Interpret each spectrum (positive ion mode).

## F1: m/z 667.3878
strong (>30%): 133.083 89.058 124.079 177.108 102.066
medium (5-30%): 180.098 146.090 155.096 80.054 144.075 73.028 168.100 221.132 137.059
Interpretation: By mass alone: 144.075 C5H10N3O2+, 89.058 C4H9O2+, 73.028 C3H5O2+. It comes off at 5.1 min.

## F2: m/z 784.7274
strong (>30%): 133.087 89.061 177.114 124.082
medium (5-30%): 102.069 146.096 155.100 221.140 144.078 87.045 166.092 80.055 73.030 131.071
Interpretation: By mass alone: 89.061 C4H9O2+, 87.045 C4H7O2+, 73.030 C3H5O2+. It comes off at 5.4 min.

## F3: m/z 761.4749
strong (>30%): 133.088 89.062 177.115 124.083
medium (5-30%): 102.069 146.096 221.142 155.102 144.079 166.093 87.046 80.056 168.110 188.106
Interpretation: By mass alone: 87.046 C4H7O2+. It comes off at 5.4 min.

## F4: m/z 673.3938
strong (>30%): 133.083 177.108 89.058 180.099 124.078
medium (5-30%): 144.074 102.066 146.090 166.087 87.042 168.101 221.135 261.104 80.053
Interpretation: By mass alone: 87.042 C4H7O2+. It comes off at 5.1 min.

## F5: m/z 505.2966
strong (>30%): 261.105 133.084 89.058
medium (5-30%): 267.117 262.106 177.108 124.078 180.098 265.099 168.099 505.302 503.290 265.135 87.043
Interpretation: By mass alone: 87.043 C4H7O2+. It comes off at 5.1 min.

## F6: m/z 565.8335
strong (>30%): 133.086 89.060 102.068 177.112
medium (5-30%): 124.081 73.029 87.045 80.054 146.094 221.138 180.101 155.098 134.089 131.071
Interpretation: By mass alone: 89.060 C4H9O2+, 87.045 C4H7O2+, 73.029 C3H5O2+. It comes off at 5.2 min.

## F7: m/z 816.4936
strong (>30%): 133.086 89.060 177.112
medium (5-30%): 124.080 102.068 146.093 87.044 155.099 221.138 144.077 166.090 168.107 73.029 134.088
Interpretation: By mass alone: 89.060 C4H9O2+, 87.044 C4H7O2+, 73.029 C3H5O2+. It comes off at 5.4 min.

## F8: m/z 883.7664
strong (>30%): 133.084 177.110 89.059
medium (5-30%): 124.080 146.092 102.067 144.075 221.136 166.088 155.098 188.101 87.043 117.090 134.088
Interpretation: By mass alone: 144.075 C5H10N3O2+, 89.059 C4H9O2+, 87.043 C4H7O2+. It comes off at 5.5 min.

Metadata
Sample origin: Homo sapiens
Acquired on: maXis
Extract: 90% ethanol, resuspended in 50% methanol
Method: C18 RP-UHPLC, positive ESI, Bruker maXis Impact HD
Material: feces (swab extract)
Dataset: feeding study
Keywords: human, fecal, swab wash test
